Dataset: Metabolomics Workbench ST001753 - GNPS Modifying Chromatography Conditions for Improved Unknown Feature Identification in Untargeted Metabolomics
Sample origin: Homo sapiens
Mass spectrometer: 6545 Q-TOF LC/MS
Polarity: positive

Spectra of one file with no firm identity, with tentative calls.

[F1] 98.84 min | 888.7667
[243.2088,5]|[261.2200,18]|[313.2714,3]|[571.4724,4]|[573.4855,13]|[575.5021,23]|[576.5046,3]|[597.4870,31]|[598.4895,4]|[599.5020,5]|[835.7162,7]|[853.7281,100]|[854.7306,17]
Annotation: C55H102NO7+; most likely C55H98O7 as [M+NH4]+. No structure assigned. Likely class: Glycerolipids.

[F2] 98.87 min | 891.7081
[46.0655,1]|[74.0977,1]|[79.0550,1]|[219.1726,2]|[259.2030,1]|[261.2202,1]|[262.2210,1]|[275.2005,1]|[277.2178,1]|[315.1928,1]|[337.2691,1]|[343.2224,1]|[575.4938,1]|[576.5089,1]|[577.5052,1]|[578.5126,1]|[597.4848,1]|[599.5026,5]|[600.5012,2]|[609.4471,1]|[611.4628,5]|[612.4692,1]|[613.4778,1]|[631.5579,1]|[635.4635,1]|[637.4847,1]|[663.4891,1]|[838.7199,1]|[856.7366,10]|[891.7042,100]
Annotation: Ion formula probably C55H96NaO7+. The call may need more than this one scan.

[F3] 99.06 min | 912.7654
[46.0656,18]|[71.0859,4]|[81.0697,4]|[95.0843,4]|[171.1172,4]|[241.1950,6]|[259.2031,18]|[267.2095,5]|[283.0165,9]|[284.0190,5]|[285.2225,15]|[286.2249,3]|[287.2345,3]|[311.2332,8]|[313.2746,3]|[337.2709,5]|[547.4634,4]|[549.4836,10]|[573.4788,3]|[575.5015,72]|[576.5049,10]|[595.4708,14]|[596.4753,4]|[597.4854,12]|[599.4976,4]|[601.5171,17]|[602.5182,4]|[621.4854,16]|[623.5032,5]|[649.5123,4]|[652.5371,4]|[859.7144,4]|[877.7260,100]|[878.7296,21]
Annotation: Ion formula probably C57H102NO7+.
